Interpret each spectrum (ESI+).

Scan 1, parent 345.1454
mz: 60.0565 | height: 0.04
mz: 69.0122 | height: 0.02
mz: 70.0660 | height: 0.13 | ion: C4H8N+
mz: 72.0815 | height: 0.09 | ion: C4H10N+
mz: 84.0816 | height: 0.06 | ion: C5H10N+
mz: 85.0848 | height: 0.02
mz: 86.0971 | height: 0.08 | ion: C5H12N+
mz: 112.0877 | height: 0.03
mz: 118.0866 | height: 0.04 | ion: C5H12NO2+
mz: 119.0495 | height: 0.07 | ion: C8H7O+
mz: 129.1028 | height: 0.05 | ion: C6H13N2O+
mz: 136.0760 | height: 1.00 | ion: C8H10NO+
mz: 165.0551 | height: 0.02
mz: 182.0815 | height: 0.05 | ion: C9H12NO3+
mz: 182.1293 | height: 0.04
mz: 183.1137 | height: 0.04
mz: 193.8760 | height: 0.03
mz: 211.1556 | height: 0.07
mz: 245.0399 | height: 0.03
mz: 309.7992 | height: 0.05
mz: 328.1982 | height: 0.03
mz: 345.1495 | height: 0.02 | ion: C18H21N2O5+ (precursor)
[M+H]+ of C18H20N2O5; probably Tyr-Tyr, NC(Cc1ccc(O)cc1)C(=O)NC(Cc1ccc(O)cc1)C(=O)O or a near isomer. Class: Carboxylic acids and derivatives. Confidence 0.89. Retention 0.8 min.
Candidates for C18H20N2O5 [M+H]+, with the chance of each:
- Tyr-Tyr, NC(Cc1ccc(O)cc1)C(=O)NC(Cc1ccc(O)cc1)C(=O)O, p=0.89
- other, p=0.11

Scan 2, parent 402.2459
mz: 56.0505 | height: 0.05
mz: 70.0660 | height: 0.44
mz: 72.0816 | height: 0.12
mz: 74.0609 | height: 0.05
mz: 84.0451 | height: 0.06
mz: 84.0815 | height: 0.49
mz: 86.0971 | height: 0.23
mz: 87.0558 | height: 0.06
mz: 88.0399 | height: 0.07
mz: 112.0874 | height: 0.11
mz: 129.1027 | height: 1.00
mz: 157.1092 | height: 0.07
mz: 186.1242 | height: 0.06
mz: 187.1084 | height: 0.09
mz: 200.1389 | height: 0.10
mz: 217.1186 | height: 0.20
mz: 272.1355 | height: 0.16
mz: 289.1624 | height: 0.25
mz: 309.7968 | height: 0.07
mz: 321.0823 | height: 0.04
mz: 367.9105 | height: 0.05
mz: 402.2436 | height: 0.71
Small ions: 157.1092 C6H13N4O+, 129.1027 C6H13N2O+, 112.0874 C5H10N3+, 88.0399 C3H6NO2+, 87.0558 C3H7N2O+, 86.0971 C5H12N+, 84.0815 C5H10N+, 84.0451 C4H6NO+, 72.0816 C4H10N+, 70.0660 C4H8N+. Often a marker: 86.0971 (leucine or isoleucine immonium), 84.0815 (lysine or pipecolate immonium), 70.0660 (proline immonium); isomers are possible. Retention 0.4 min.

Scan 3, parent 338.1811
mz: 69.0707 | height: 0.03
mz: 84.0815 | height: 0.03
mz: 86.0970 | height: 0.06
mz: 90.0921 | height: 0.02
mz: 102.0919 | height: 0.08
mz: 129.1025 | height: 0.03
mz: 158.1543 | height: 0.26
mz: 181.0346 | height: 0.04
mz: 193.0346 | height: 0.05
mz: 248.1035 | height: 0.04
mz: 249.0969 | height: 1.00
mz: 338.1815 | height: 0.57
Small ions: 102.0919 C5H12NO+, 86.0970 C5H12N+. Retention 1.9 min.

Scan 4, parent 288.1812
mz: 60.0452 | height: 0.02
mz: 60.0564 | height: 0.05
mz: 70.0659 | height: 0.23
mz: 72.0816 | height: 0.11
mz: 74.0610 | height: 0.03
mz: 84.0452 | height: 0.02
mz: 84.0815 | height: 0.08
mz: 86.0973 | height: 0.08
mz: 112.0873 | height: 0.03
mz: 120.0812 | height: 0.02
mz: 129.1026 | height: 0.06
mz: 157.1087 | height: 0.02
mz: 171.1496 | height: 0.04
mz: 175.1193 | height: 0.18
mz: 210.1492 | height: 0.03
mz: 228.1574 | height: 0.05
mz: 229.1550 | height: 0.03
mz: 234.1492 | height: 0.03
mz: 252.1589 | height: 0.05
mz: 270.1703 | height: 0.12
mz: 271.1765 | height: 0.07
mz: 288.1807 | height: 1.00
Mass differences fit H2O to 270.1703, 3 H2O to 234.1492. Small ions: 157.1087 C6H13N4O+, 129.1026 C6H13N2O+, 112.0873 C5H10N3+, 86.0973 C5H12N+, 84.0815 C5H10N+, 84.0452 C4H6NO+, 74.0610 C3H8NO+, 72.0816 C4H10N+, 70.0659 C4H8N+, 60.0452 C2H6NO+. Often a marker: 86.0973 (leucine or isoleucine immonium), 84.0815 (lysine or pipecolate immonium), 70.0659 (proline immonium); isomers are possible. Retention 0.4 min.

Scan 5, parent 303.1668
mz: 60.0452 | height: 0.07 | ion: C2H6NO+
mz: 70.0660 | height: 0.22 | ion: C4H8N+
mz: 72.0816 | height: 0.28 | ion: C4H10N+
mz: 74.0609 | height: 0.07 | ion: C3H8NO+
mz: 84.0452 | height: 0.11 | ion: C4H6NO+
mz: 84.0815 | height: 0.34 | ion: C5H10N+
mz: 86.0972 | height: 0.20 | ion: C5H12N+
mz: 87.0560 | height: 0.07 | ion: C3H7N2O+
mz: 104.0533 | height: 0.06
mz: 110.0718 | height: 1.00 | ion: C5H8N3+
mz: 118.0869 | height: 0.09 | ion: C5H12NO2+
mz: 120.0814 | height: 0.09 | ion: C8H10N+
mz: 129.1026 | height: 0.32 | ion: C6H13N2O+
mz: 133.0611 | height: 0.10 | ion: C4H9N2O3+
mz: 141.0658 | height: 0.11 | ion: C6H9N2O2+
mz: 143.1184 | height: 0.07 | ion: C7H15N2O+
mz: 156.0771 | height: 0.24 | ion: C6H10N3O2+
mz: 158.0926 | height: 0.19 | ion: C6H12N3O2+
mz: 186.0873 | height: 0.14 | ion: C7H12N3O3+
mz: 186.1240 | height: 0.10 | ion: C8H16N3O2+
mz: 223.1084 | height: 0.06 | ion: C11H15N2O3+ (CH8N2O2 lost)
mz: 285.1340 | height: 0.06
Ion C12H23N4O5+, likely [M+H]+ of C12H22N4O5; structure open. Confidence 0.71. Retention 0.4 min.
Candidates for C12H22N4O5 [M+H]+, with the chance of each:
- Val-Ala-Asn, CC(NC(=O)C(N)C(C)C)C(=O)NC(CC(N)=O)C(=O)O, p=0.23
- other, p=0.77

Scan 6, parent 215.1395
mz: 55.0551 | height: 0.03
mz: 56.0504 | height: 0.12 | ion: C3H6N+
mz: 58.0660 | height: 0.12 | ion: C3H8N+
mz: 69.0707 | height: 0.06 | ion: C5H9+
mz: 70.0660 | height: 1.00 | ion: C4H8N+
mz: 72.0816 | height: 0.47 | ion: C4H10N+
mz: 74.0609 | height: 0.23 | ion: C3H8NO+
mz: 84.0452 | height: 0.32 | ion: C4H6NO+
mz: 84.0817 | height: 0.11 | ion: C5H10N+
mz: 86.0972 | height: 0.91 | ion: C5H12N+
mz: 101.0715 | height: 0.19 | ion: C4H9N2O+
mz: 102.0555 | height: 0.06 | ion: C4H8NO2+
mz: 116.0711 | height: 0.70 | ion: C5H10NO2+ (C5H9NO lost)
mz: 129.0660 | height: 0.05 | ion: C5H9N2O2+ (C5H10O lost)
mz: 129.1027 | height: 0.09 | ion: C6H13N2O+ (C4H6O2 lost)
mz: 132.1022 | height: 0.12 | ion: C6H14NO2+ (C4H5NO lost)
mz: 142.1230 | height: 0.13 | ion: C8H16NO+ (C2H3NO2 lost)
mz: 143.1180 | height: 0.06 | ion: C7H15N2O+ (C3H4O2 lost)
mz: 169.1340 | height: 0.12 | ion: C9H17N2O+ (CH2O2 lost)
mz: 170.1182 | height: 0.06 | ion: C9H16NO2+ (CH3NO lost)
mz: 187.1444 | height: 0.40 | ion: C9H19N2O2+ (CO lost)
mz: 215.1403 | height: 0.40 | ion: C10H19N2O3+ (precursor)
Ion formula C10H19N2O3+; adduct and structure open. Class: Carboxylic acids and derivatives. This scan alone may not settle the call. Confidence 0.97. Retention 0.6 min.

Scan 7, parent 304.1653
mz: 55.0552 | height: 0.05 | ion: C4H7+
mz: 70.0660 | height: 0.17 | ion: C4H8N+
mz: 72.0816 | height: 0.47 | ion: C4H10N+
mz: 84.0814 | height: 0.08 | ion: C5H10N+
mz: 86.0971 | height: 0.21 | ion: C5H12N+
mz: 110.0717 | height: 0.06 | ion: C5H8N3+
mz: 116.0710 | height: 0.10 | ion: C5H10NO2+
mz: 120.0816 | height: 0.05 | ion: C8H10N+
mz: 129.1027 | height: 0.09 | ion: C6H13N2O+
mz: 130.0654 | height: 0.18 | ion: C9H8N+
mz: 132.0812 | height: 0.31 | ion: C9H10N+
mz: 136.0762 | height: 0.04 | ion: C8H10NO+
mz: 144.0811 | height: 0.47 | ion: C10H10N+
mz: 159.0919 | height: 1.00 | ion: C10H11N2+
mz: 170.0601 | height: 0.21 | ion: C11H8NO+
mz: 188.0712 | height: 0.33 | ion: C11H10NO2+
mz: 205.0976 | height: 0.22 | ion: C11H13N2O2+ (C5H9NO lost)
mz: 245.0869 | height: 0.04
mz: 259.1464 | height: 0.06
mz: 276.1828 | height: 0.11
mz: 287.1394 | height: 0.60 | ion: C16H19N2O3+ (NH3 lost)
mz: 304.1651 | height: 0.13 | ion: C16H22N3O3+ (precursor)
[M+H]+ of C16H21N3O3; probably Val-trp, CC(C)C(N)C(=O)NC(Cc1c[nH]c2ccccc12)C(=O)O or a near isomer. Class: Carboxylic acids and derivatives. Confidence 0.74. Retention 2.2 min.
Candidates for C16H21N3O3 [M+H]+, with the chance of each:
- Val-trp, CC(C)C(N)C(=O)NC(Cc1c[nH]c2ccccc12)C(=O)O, p=0.74
- tryptophylvaline, CC(C)C(NC(=O)C(N)Cc1c[nH]c2ccccc12)C(=O)O, p=0.04
- 2-(2-aminopentanoylamino)-3-(1H-indol-3-yl)propanoic acid, CCCC(N)C(=O)NC(Cc1c[nH]c2ccccc12)C(=O)O, p=0.03
- other, p=0.19

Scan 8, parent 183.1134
mz: 96.0815 | height: 0.03
mz: 110.0605 | height: 0.08 | ion: C6H8NO+ (C3H7NO lost)
mz: 113.9642 | height: 0.07
mz: 124.0762 | height: 1.00 | ion: C7H10NO+ (C2H5NO lost)
mz: 131.9747 | height: 0.04
mz: 132.9592 | height: 0.05
mz: 138.0916 | height: 0.10 | ion: C8H12NO+ (CH3NO lost)
mz: 155.9754 | height: 0.11
mz: 166.0868 | height: 0.45 | ion: C9H12NO2+ (NH3 lost)
mz: 177.9567 | height: 0.05
mz: 183.1133 | height: 0.29 | ion: C9H15N2O2+ (precursor)
Best ion formula, uncertain: C9H15N2O2+. Confidence 0.68. Retention 1.3 min.

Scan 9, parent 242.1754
mz: 70.0658 | height: 0.05 | ion: C4H8N+
mz: 80.9374 | height: 0.03
mz: 84.0815 | height: 0.05 | ion: C5H10N+
mz: 86.0973 | height: 0.16 | ion: C5H12N+
mz: 105.1395 | height: 0.03
mz: 112.0879 | height: 0.04
mz: 129.1024 | height: 0.20
mz: 137.0235 | height: 0.09
mz: 206.1544 | height: 0.04 | ion: C13H20NO+ (2 H2O lost)
mz: 224.1646 | height: 0.12 | ion: C13H22NO2+ (H2O lost)
mz: 242.1753 | height: 1.00 | ion: C13H24NO3+ (precursor)
Best ion formula, uncertain: C13H24NO3+. Confidence 0.73. Retention 0.8 min.

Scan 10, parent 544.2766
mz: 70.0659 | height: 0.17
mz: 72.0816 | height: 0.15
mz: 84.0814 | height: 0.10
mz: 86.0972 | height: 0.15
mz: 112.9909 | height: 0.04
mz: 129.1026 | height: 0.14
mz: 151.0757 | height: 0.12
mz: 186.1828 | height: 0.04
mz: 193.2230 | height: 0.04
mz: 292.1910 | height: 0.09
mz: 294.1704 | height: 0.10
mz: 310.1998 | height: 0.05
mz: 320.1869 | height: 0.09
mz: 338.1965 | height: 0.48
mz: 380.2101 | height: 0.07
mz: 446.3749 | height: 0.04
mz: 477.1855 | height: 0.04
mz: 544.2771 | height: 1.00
Small ions: 129.1026 C6H13N2O+, 86.0972 C5H12N+, 84.0814 C5H10N+, 72.0816 C4H10N+, 70.0659 C4H8N+. Often a marker: 86.0972 (leucine or isoleucine immonium), 84.0814 (lysine or pipecolate immonium), 70.0659 (proline immonium); isomers are possible. Retention 2.2 min.

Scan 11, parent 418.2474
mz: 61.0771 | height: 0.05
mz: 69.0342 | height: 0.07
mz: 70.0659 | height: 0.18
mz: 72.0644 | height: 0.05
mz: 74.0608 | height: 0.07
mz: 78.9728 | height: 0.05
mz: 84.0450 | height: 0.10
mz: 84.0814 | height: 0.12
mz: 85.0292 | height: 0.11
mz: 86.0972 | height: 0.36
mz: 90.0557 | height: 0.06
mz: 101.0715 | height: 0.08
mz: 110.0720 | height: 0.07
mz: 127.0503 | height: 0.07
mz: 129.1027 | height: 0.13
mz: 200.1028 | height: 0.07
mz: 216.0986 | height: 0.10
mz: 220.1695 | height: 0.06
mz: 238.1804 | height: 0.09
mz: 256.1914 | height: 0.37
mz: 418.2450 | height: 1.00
Small ions: 129.1027 C6H13N2O+, 127.0503 C5H7N2O2+, 101.0715 C4H9N2O+, 90.0557 C3H8NO2+, 86.0972 C5H12N+, 85.0292 C4H5O2+, 84.0814 C5H10N+, 84.0450 C4H6NO+, 74.0608 C3H8NO+, 70.0659 C4H8N+, 69.0342 C4H5O+. Often a marker: 86.0972 (leucine or isoleucine immonium), 84.0814 (lysine or pipecolate immonium), 84.0450 (glutamate or glutamine fragment); isomers are possible. Retention 0.6 min.

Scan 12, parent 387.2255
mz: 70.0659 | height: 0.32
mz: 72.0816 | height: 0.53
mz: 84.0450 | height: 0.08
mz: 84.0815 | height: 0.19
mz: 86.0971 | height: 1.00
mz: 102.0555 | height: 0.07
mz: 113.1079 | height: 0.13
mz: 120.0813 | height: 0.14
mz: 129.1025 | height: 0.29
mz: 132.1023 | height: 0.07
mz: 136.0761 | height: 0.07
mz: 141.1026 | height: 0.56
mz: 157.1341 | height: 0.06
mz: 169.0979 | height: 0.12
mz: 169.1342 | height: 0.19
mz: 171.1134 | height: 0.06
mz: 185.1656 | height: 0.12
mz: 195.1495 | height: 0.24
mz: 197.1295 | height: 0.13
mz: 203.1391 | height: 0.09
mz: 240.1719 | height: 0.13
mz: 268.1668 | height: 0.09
Small ions: 171.1134 C8H15N2O2+, 169.1342 C9H17N2O+, 169.0979 C8H13N2O2+, 157.1341 C8H17N2O+, 141.1026 C7H13N2O+, 136.0761 C8H10NO+, 132.1023 C6H14NO2+, 129.1025 C6H13N2O+, 120.0813 C8H10N+, 113.1079 C6H13N2+, 102.0555 C4H8NO2+, 86.0971 C5H12N+, 84.0815 C5H10N+, 84.0450 C4H6NO+, 72.0816 C4H10N+, 70.0659 C4H8N+. Often a marker: 86.0971 (leucine or isoleucine immonium), 84.0815 (lysine or pipecolate immonium), 70.0659 (proline immonium); isomers are possible. Retention 2.4 min.

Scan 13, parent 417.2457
mz: 60.0564 | height: 0.11
mz: 70.0660 | height: 0.48 | ion: C4H8N+
mz: 72.0815 | height: 0.12 | ion: C4H10N+
mz: 84.0449 | height: 0.06 | ion: C4H6NO+
mz: 84.0817 | height: 0.15 | ion: C5H10N+
mz: 86.0970 | height: 0.13 | ion: C5H12N+
mz: 87.0559 | height: 0.05 | ion: C3H7N2O+
mz: 102.0559 | height: 0.05 | ion: C4H8NO2+
mz: 110.0716 | height: 0.11 | ion: C5H8N3+
mz: 112.0874 | height: 0.20 | ion: C5H10N3+
mz: 129.1025 | height: 0.10 | ion: C6H13N2O+
mz: 140.0822 | height: 0.06 | ion: C6H10N3O+
mz: 157.1082 | height: 0.05 | ion: C6H13N4O+
mz: 175.1194 | height: 0.11 | ion: C6H15N4O2+
mz: 226.1182 | height: 0.06 | ion: C8H14N6O2+•
mz: 241.1296 | height: 0.21 | ion: C10H17N4O3+
mz: 269.1247 | height: 0.06 | ion: C11H17N4O4+
mz: 286.1504 | height: 0.07
mz: 287.1346 | height: 0.13
mz: 304.1611 | height: 0.36
mz: 400.2207 | height: 0.09 | ion: C17H30N5O6+ (NH3 lost)
mz: 417.2463 | height: 1.00 | ion: C17H33N6O6+ (precursor)
Tentatively Arg-Glu-Ile, CCC(C)C(NC(=O)C(CCC(=O)O)NC(=O)C(N)CCCN=C(N)N)C(=O)O or a related isomer (C17H32N6O6, [M+H]+). Class: Polypeptides. Confidence 0.52. Retention 0.5 min.
Candidates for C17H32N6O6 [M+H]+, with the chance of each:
- Arg-Glu-Ile, CCC(C)C(NC(=O)C(CCC(=O)O)NC(=O)C(N)CCCN=C(N)N)C(=O)O, p=0.17
- Arg-Glu-Leu, CC(C)CC(NC(=O)C(CCC(=O)O)NC(=O)C(N)CCCN=C(N)N)C(=O)O, p=0.11
- other, p=0.72

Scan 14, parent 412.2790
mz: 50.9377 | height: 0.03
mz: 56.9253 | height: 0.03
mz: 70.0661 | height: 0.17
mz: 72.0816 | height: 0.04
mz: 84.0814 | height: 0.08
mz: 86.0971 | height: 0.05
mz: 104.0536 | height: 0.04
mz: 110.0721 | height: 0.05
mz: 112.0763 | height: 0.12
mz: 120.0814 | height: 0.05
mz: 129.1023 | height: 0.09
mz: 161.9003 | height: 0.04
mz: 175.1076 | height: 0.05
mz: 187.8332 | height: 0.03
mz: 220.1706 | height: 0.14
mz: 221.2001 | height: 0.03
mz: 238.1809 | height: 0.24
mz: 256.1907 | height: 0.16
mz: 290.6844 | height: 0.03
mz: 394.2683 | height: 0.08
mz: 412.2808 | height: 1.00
Mass differences fit H2O to 394.2683. Small ions: 120.0814 C8H10N+, 112.0763 C6H10NO+, 86.0971 C5H12N+, 84.0814 C5H10N+, 72.0816 C4H10N+, 70.0661 C4H8N+. Often a marker: 120.0814 (phenylalanine immonium), 86.0971 (leucine or isoleucine immonium), 84.0814 (lysine or pipecolate immonium); isomers are possible. Retention 2.0 min.

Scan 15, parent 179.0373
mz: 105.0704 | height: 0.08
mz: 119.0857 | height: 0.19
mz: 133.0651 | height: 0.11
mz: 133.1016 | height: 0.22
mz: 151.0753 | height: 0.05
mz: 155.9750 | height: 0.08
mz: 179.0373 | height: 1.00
Unknown. Retention 2.2 min.

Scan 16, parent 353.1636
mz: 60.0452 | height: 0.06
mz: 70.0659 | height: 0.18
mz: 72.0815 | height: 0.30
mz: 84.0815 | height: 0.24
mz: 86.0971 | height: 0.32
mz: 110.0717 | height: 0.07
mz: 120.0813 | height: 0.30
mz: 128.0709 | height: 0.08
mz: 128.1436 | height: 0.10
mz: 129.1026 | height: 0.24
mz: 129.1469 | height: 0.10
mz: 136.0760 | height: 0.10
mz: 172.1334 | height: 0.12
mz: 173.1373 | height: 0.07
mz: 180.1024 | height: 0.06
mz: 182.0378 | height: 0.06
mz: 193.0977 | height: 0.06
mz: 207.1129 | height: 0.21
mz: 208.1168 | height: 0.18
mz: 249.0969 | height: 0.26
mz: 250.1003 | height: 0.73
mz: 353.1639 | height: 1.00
Small ions: 136.0760 C8H10NO+, 129.1026 C6H13N2O+, 128.1436 C8H18N+, 128.0709 C6H10NO2+, 120.0813 C8H10N+, 110.0717 C5H8N3+, 86.0971 C5H12N+, 84.0815 C5H10N+, 72.0815 C4H10N+, 70.0659 C4H8N+, 60.0452 C2H6NO+. Often a marker: 120.0813 (phenylalanine immonium), 86.0971 (leucine or isoleucine immonium), 84.0815 (lysine or pipecolate immonium); isomers are possible. Retention 2.3 min.

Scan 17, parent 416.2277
mz: 70.0659 | height: 0.31 | ion: C4H8N+
mz: 72.0816 | height: 0.24 | ion: C4H10N+
mz: 84.0453 | height: 0.08 | ion: C4H6NO+
mz: 84.0816 | height: 0.19 | ion: C5H10N+
mz: 86.0971 | height: 1.00 | ion: C5H12N+
mz: 87.0563 | height: 0.05 | ion: C3H7N2O+
mz: 88.0403 | height: 0.06 | ion: C3H6NO2+
mz: 110.0719 | height: 0.76 | ion: C5H8N3+
mz: 120.0817 | height: 0.10 | ion: C8H10N+
mz: 129.1025 | height: 0.26 | ion: C6H13N2O+
mz: 132.1026 | height: 0.08 | ion: C6H14NO2+
mz: 136.0763 | height: 0.07 | ion: C8H10NO+
mz: 143.1190 | height: 0.10 | ion: C7H15N2O+
mz: 178.1346 | height: 0.09 | ion: C10H16N3+
mz: 183.1133 | height: 0.08 | ion: C9H15N2O2+
mz: 189.1243 | height: 0.10 | ion: C8H17N2O3+
mz: 200.1410 | height: 0.14 | ion: C9H18N3O2+
mz: 223.1561 | height: 0.20 | ion: C11H19N4O+
mz: 228.1356 | height: 0.14 | ion: C10H18N3O3+
mz: 251.1513 | height: 0.21 | ion: C12H19N4O2+
mz: 257.1396 | height: 0.05 | ion: C14H17N4O+
mz: 303.1689 | height: 0.07
Tentatively CCC(C)C(N)C(=O)NC(Cc1cnc[nH]1)C(=O)NC(Cc1ccccc1)C(=O)O or a related isomer (C21H29N5O4, [M+H]+). Class: Polypeptides. Confidence 0.52. Retention 2.3 min.
Candidates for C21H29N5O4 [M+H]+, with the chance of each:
- CCC(C)C(N)C(=O)NC(Cc1cnc[nH]1)C(=O)NC(Cc1ccccc1)C(=O)O, p=0.18
- CC(C)CC(N)C(=O)NC(Cc1cnc[nH]1)C(=O)NC(Cc1ccccc1)C(=O)O, p=0.04
- other, p=0.78

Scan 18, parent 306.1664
mz: 60.0454 | height: 0.28 | ion: C2H6NO+
mz: 70.0659 | height: 0.30 | ion: C4H8N+
mz: 72.0816 | height: 0.41 | ion: C4H10N+
mz: 74.0609 | height: 0.23 | ion: C3H8NO+
mz: 84.0451 | height: 0.16 | ion: C4H6NO+
mz: 84.0815 | height: 0.49 | ion: C5H10N+
mz: 86.0973 | height: 0.58 | ion: C5H12N+
mz: 87.0562 | height: 0.16 | ion: C3H7N2O+
mz: 98.0607 | height: 0.15 | ion: C5H8NO+
mz: 110.0718 | height: 0.31 | ion: C5H8N3+
mz: 116.0712 | height: 0.55 | ion: C5H10NO2+
mz: 118.0869 | height: 0.15 | ion: C5H12NO2+
mz: 129.1025 | height: 0.27 | ion: C6H13N2O+
mz: 143.0820 | height: 0.44 | ion: C6H11N2O2+
mz: 159.1131 | height: 0.21 | ion: C7H15N2O2+
mz: 161.0925 | height: 0.48 | ion: C6H13N2O3+
mz: 173.1289 | height: 1.00 | ion: C8H17N2O2+
mz: 174.0391 | height: 0.42
mz: 189.0875 | height: 0.46 | ion: C7H13N2O4+
mz: 190.0133 | height: 0.14
mz: 201.1236 | height: 0.22 | ion: C9H17N2O3+
mz: 288.1548 | height: 0.21
Tentatively Ser-Thr-Val, CC(C)C(NC(=O)C(NC(=O)C(N)CO)C(C)O)C(=O)O or a related isomer (C12H23N3O6, [M+H]+). Confidence 0.52. Retention 0.4 min.
Candidates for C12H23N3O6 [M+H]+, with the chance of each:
- Ser-Thr-Val, CC(C)C(NC(=O)C(NC(=O)C(N)CO)C(C)O)C(=O)O, p=0.36
- other, p=0.64

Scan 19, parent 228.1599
mz: 69.0709 | height: 0.01
mz: 70.0659 | height: 0.07 | ion: C4H8N+
mz: 72.0815 | height: 0.05 | ion: C4H10N+
mz: 84.0815 | height: 0.09 | ion: C5H10N+
mz: 86.0971 | height: 0.10 | ion: C5H12N+
mz: 87.0558 | height: 0.01
mz: 110.0716 | height: 0.01
mz: 129.1026 | height: 0.32
mz: 138.0919 | height: 0.01
mz: 141.1023 | height: 0.02
mz: 150.1279 | height: 0.02 | ion: C10H16N+ (C2H6O3 lost)
mz: 155.1181 | height: 0.03
mz: 168.1386 | height: 0.10 | ion: C10H18NO+ (C2H4O2 lost)
mz: 169.0968 | height: 0.01
mz: 169.1339 | height: 0.01
mz: 183.1123 | height: 0.01
mz: 183.1492 | height: 0.01
mz: 192.1385 | height: 0.02 | ion: C12H18NO+ (2 H2O lost)
mz: 200.1374 | height: 0.02
mz: 210.1492 | height: 0.17 | ion: C12H20NO2+ (H2O lost)
mz: 211.1568 | height: 0.01
mz: 228.1595 | height: 1.00 | ion: C12H22NO3+ (precursor)
Ion formula C12H22NO3+; adduct and structure open. Confidence 0.99. Retention 0.6 min.

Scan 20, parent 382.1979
mz: 56.0503 | height: 0.07 | ion: C3H6N+
mz: 60.0451 | height: 0.06 | ion: C2H6NO+
mz: 70.0660 | height: 0.27 | ion: C4H8N+
mz: 72.0816 | height: 0.13 | ion: C4H10N+
mz: 84.0451 | height: 0.06 | ion: C4H6NO+
mz: 84.0815 | height: 0.21 | ion: C5H10N+
mz: 86.0972 | height: 0.31 | ion: C5H12N+
mz: 87.0560 | height: 0.11 | ion: C3H7N2O+
mz: 88.0400 | height: 0.03
mz: 104.0536 | height: 0.05
mz: 110.0718 | height: 0.10 | ion: C5H8N3+
mz: 120.0812 | height: 0.16 | ion: C8H10N+
mz: 129.1027 | height: 0.16 | ion: C6H13N2O+
mz: 132.1026 | height: 0.06 | ion: C6H14NO2+
mz: 136.0759 | height: 0.40 | ion: C8H10NO+
mz: 160.0759 | height: 0.05 | ion: C10H10NO+
mz: 178.0872 | height: 0.15 | ion: C10H12NO2+
mz: 223.1080 | height: 1.00 | ion: C11H15N2O3+
mz: 251.1027 | height: 0.09 | ion: C12H15N2O4+
mz: 251.1504 | height: 0.04 | ion: C11H23O6+
mz: 255.7259 | height: 0.03
mz: 295.1635 | height: 0.04
Tentatively Ser-Tyr-Ile, CCC(C)C(NC(=O)C(Cc1ccc(O)cc1)NC(=O)C(N)CO)C(=O)O or a related isomer (C18H27N3O6, [M+H]+). Class: Polypeptides. Confidence 0.51. Retention 2.3 min.
Candidates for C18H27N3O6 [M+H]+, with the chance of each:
- Ser-Tyr-Ile, CCC(C)C(NC(=O)C(Cc1ccc(O)cc1)NC(=O)C(N)CO)C(=O)O, p=0.17
- Ser-Tyr-Leu, CC(C)CC(NC(=O)C(Cc1ccc(O)cc1)NC(=O)C(N)CO)C(=O)O, p=0.13
- other, p=0.70

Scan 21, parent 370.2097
mz: 70.0661 | height: 0.15 | ion: C4H8N+
mz: 72.0815 | height: 0.04 | ion: C4H10N+
mz: 74.0608 | height: 0.06 | ion: C3H8NO+
mz: 84.0816 | height: 0.22 | ion: C5H10N+
mz: 86.0973 | height: 0.09 | ion: C5H12N+
mz: 108.0356 | height: 0.03
mz: 110.0718 | height: 1.00 | ion: C5H8N3+
mz: 129.1026 | height: 0.06 | ion: C6H13N2O+
mz: 136.0762 | height: 0.18 | ion: C8H10NO+
mz: 156.0770 | height: 0.06 | ion: C6H10N3O2+
mz: 166.0978 | height: 0.11 | ion: C8H12N3O+
mz: 175.0180 | height: 0.03
mz: 175.9605 | height: 0.04
mz: 195.0878 | height: 0.08 | ion: C8H11N4O2+
mz: 223.1091 | height: 0.19 | ion: C11H15N2O3+
mz: 223.1572 | height: 0.04
mz: 239.1153 | height: 0.18 | ion: C10H15N4O3+
mz: 268.0929 | height: 0.03
mz: 349.9135 | height: 0.04
mz: 352.1596 | height: 0.04
mz: 352.1967 | height: 0.15
mz: 370.2094 | height: 0.09 | ion: C16H28N5O5+ (precursor)
Tentatively CCC(C)C(NC(=O)C(N)Cc1cnc[nH]1)C(=O)NC(C(=O)O)C(C)O or a related isomer (C16H27N5O5, [M+H]+). Class: Polypeptides. Confidence 0.51. Retention 0.4 min.

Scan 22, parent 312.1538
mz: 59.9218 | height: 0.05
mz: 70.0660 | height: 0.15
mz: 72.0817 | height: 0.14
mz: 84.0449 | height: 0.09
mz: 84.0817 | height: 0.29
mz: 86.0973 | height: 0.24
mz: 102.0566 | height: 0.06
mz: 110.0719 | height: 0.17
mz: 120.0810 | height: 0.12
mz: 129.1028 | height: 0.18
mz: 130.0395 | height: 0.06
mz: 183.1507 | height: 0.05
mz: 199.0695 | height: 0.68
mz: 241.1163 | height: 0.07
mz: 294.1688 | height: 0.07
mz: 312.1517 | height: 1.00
Small ions: 129.1028 C6H13N2O+, 120.0810 C8H10N+, 110.0719 C5H8N3+, 86.0973 C5H12N+, 84.0817 C5H10N+, 84.0449 C4H6NO+, 72.0817 C4H10N+, 70.0660 C4H8N+. Often a marker: 120.0810 (phenylalanine immonium), 110.0719 (histidine immonium), 86.0973 (leucine or isoleucine immonium); isomers are possible. Retention 0.6 min.

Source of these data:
Sample origin: Homo sapiens
Mass spectrometer: Q Exactive
Run details: material: feces; time: visit T3; method: C18 reverse phase, ESI positive, Q Exactive; treatment: anti-inflammatory diet; extract: methanol-water (1:1); clinical group: rheumatoid arthritis
Data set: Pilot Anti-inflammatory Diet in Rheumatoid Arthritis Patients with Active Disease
